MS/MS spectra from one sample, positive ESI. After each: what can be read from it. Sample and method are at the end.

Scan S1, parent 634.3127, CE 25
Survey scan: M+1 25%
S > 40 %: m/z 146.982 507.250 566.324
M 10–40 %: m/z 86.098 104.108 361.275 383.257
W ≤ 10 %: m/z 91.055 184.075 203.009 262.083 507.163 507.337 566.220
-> Fragments with one fitting formula: 104.108 C5H14NO+, 86.098 C5H12N+. No confident formula. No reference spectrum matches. It comes off at 96 s.

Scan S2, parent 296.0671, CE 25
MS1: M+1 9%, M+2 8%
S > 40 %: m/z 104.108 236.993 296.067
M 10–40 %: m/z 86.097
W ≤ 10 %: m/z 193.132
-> [M+K]+ of C8H20NO6P, probably Glycero-3-phosphocholine, C[N+](C)(C)CCOP(=O)([O-])OCC(O)CO. Confidence 0.87. It comes off at 59 s.
Peak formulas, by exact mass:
86.097 C5H12N+
104.108 C5H14NO+ choline
296.067 precursor
Structure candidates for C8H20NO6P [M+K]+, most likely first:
Glycero-3-phosphocholine, C[N+](C)(C)CCOP(=O)([O-])OCC(O)CO: 0.87
none of these: 0.13

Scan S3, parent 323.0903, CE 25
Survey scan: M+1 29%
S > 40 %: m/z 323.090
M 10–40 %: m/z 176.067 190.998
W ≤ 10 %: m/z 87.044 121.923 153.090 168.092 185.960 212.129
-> Tentative composition C17H16NaO5+. It comes off at 60 s.

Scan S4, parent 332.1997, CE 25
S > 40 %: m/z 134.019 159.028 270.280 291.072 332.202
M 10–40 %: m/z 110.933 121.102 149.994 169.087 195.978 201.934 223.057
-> Tentative composition C18H31KNO2+. Another ion of the same compound would help confirm this. It comes off at 79 s.

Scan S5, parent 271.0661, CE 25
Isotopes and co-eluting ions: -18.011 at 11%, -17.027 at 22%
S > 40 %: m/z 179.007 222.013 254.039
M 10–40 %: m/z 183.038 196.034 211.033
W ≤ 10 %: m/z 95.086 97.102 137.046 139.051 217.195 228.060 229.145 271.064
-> Neutral losses: NH3 to 254.039, C2H5NO2 to 196.034. Formula candidates: C11H13FN2O3P+ (score 0.70, explains 85%). The first would be C11H12FN2O3P as [M+H]+. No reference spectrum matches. It comes off at 58 s.

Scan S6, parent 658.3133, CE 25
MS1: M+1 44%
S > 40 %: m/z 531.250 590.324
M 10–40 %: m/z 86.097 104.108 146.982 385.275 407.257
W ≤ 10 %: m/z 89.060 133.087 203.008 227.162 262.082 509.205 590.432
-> Fragments with one fitting formula: 104.108 C5H14NO+, 86.097 C5H12N+. No confident formula. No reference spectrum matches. It comes off at 93 s.

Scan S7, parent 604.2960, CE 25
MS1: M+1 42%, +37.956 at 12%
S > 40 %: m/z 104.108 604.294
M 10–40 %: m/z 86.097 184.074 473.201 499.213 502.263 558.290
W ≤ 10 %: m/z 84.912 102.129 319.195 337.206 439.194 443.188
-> Fragments with one fitting formula: 104.108 C5H14NO+, 102.129 C6H16N+, 86.097 C5H12N+. No confident formula. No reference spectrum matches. It comes off at 103 s.

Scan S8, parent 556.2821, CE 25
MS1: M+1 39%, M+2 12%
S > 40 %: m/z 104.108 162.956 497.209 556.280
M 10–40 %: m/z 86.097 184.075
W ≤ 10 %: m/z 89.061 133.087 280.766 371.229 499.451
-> Probably LPC 18:3, C26H48NO7P, as [M+K]+. Another ion of the same compound would help confirm this. Confidence 0.78. It comes off at 92 s.
Peak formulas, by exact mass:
86.097 C5H12N+
104.108 C5H14NO+
162.956 C2H5KO4P+
497.209 C23H39KO7P+
556.280 precursor

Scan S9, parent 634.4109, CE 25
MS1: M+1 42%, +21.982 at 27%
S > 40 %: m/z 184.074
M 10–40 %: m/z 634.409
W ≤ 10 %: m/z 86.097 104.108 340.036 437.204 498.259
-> Probably PS 26:0, C32H62NO10P, as [M+H-H2O]+. Confidence 0.71. It comes off at 133 s.
Peak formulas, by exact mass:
86.097 C5H12N+
184.074 C5H15NO4P+
634.409 precursor

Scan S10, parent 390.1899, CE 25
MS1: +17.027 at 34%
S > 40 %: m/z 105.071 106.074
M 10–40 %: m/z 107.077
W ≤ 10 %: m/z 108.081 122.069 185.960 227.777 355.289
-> Fragments with one fitting formula: 105.071 C8H9+. Formula candidates: C17H32N3O3S2+ (score 0.11, explains 66%). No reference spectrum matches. It comes off at 68 s.

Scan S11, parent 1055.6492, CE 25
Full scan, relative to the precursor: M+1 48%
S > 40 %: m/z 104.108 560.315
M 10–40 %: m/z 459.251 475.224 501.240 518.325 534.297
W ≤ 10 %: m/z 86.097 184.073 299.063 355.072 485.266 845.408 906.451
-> Fragments with one fitting formula: 104.108 C5H14NO+, 86.097 C5H12N+. No confident formula. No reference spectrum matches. It comes off at 128 s.

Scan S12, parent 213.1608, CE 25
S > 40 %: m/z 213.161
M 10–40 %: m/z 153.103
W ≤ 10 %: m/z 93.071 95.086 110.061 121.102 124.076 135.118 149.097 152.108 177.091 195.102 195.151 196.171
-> Likely formula C11H20N2O2 ([M+H]+, ion C11H21N2O2+). Confidence 0.88. The spectrum may be mixed. It comes off at 60 s.
Peak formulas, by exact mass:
124.076 C7H10NO+
153.103 C8H13N2O+
195.151 C11H19N2O+
213.161 precursor
Structure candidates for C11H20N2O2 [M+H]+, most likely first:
CC(O)CCN1CCCC2C(=O)NCC21: 0.36
CC(O)CCN1CCN2C(=O)CCC2C1: 0.05
CC(CO)CN1CCCC2C(=O)NCC21: 0.03
none of these: 0.56

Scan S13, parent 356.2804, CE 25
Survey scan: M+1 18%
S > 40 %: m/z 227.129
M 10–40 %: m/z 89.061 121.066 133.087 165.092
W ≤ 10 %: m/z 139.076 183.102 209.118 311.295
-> Ion formula C20H38NO4+; adduct and structure open. It comes off at 98 s.

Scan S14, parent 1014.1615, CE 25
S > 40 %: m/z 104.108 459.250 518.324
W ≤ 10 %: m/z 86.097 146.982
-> Fragments with one fitting formula: 104.108 C5H14NO+, 86.097 C5H12N+. No confident formula. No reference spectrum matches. It comes off at 123 s.

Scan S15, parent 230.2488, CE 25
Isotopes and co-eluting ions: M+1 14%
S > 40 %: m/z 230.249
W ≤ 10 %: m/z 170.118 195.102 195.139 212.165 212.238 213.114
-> Ion formula C14H32NO+; adduct and structure open. This scan alone may not settle the call. It comes off at 91 s.

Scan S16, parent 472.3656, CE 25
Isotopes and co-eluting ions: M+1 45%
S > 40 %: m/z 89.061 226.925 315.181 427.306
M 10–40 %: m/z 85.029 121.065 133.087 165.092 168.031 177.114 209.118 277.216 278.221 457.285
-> Likely formula C26H46O6 ([M+NH4]+, ion C26H50NO6+). It comes off at 96 s.

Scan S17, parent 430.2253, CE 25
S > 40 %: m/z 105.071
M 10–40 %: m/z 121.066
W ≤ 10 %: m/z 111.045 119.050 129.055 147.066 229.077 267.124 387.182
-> Formula candidates: C24H32NO6+ (score 0.61, explains 85%). If C24H32NO6+: fragments: 387.182 C22H27O6+, 147.066 C6H11O4+, 129.055 C6H9O3+, 121.066 C8H9O+, 105.071 C8H9+. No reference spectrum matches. It comes off at 68 s.

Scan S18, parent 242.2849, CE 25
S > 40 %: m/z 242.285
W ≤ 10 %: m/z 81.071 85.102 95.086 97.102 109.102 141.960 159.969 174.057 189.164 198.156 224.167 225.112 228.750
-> Ion formula C16H36N+; adduct and structure open. It comes off at 133 s.

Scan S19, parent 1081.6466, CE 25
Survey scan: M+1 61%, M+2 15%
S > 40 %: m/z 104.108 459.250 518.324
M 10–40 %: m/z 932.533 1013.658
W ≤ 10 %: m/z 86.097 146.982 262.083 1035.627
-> Fragments with one fitting formula: 104.108 C5H14NO+, 86.097 C5H12N+. No confident formula. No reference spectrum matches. It comes off at 124 s.

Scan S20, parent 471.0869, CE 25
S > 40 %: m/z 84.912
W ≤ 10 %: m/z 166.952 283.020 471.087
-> Likely inorganic or metal-containing ion. Confidence 0.65. It comes off at 68 s.

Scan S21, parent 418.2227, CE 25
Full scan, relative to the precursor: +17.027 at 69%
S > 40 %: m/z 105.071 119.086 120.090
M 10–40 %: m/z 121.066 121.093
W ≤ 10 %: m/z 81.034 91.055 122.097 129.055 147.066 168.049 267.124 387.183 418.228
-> Fragments with one fitting formula: 121.066 C8H9O+, 119.086 C9H11+, 105.071 C8H9+. No confident formula. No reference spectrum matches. It comes off at 69 s.

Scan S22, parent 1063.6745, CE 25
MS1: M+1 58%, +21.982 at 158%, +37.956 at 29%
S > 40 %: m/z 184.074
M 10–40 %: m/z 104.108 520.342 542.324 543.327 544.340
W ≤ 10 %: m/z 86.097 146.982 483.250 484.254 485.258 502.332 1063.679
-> Fragments with one fitting formula: 104.108 C5H14NO+, 86.097 C5H12N+. No confident formula. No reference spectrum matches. It comes off at 101 s.

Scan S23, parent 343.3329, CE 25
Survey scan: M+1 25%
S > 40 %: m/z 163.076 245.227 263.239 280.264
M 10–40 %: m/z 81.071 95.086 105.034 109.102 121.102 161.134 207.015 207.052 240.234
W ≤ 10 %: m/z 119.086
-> Fragments with one fitting formula: 121.102 C9H13+, 119.086 C9H11+, 109.102 C8H13+, 95.086 C7H11+, 81.071 C6H9+. No confident formula. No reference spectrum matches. It comes off at 86 s.

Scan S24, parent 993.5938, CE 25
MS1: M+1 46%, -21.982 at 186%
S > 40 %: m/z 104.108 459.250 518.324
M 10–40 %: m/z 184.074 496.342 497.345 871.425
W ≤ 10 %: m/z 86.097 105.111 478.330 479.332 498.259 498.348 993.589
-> Fragments with one fitting formula: 104.108 C5H14NO+, 86.097 C5H12N+. No confident formula. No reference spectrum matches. It comes off at 134 s.

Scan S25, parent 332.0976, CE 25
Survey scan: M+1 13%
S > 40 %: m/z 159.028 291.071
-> Tentative composition C12H15N5NaO5+. Another ion of the same compound would help confirm this. Confidence 0.51. It comes off at 57 s.

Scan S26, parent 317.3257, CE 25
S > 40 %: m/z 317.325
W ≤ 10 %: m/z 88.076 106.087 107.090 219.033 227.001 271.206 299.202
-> Tentative composition C19H42NO2+. The selected precursor is its M+1 isotope peak. It comes off at 94 s.

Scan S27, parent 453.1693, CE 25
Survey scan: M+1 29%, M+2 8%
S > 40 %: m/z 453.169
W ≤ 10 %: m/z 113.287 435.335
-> Ion formula C24H30KO6+; adduct and structure open. Another ion of the same compound would help confirm this. It comes off at 66 s.

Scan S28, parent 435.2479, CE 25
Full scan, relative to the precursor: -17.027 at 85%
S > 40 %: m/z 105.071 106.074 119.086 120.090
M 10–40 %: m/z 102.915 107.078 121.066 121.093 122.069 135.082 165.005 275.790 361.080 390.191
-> Neutral losses: C2H7N to 390.191. Fragments with one fitting formula: 135.082 C9H11O+, 121.066 C8H9O+, 119.086 C9H11+, 105.071 C8H9+. No confident formula. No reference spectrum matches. It comes off at 72 s.

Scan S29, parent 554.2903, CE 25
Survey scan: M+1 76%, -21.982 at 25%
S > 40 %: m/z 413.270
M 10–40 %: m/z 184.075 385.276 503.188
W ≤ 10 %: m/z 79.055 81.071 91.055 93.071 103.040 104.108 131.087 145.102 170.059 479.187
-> Fragments with one fitting formula: 131.087 C10H11+, 104.108 C5H14NO+, 103.040 C4H7O3+, 93.071 C7H9+, 91.055 C7H7+, 81.071 C6H9+, 79.055 C6H7+. No confident formula. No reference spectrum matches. It comes off at 100 s.

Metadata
MS platform: Thermo Q Exactive Plus Orbitrap
Sample: method: positive mode, reversed phase C18; run type: pooled QC; material: Liver; chromatography: Reversed phase; ACQUITY UPLC CSH C18 (100 x 2.1mm,1.7um)
Title: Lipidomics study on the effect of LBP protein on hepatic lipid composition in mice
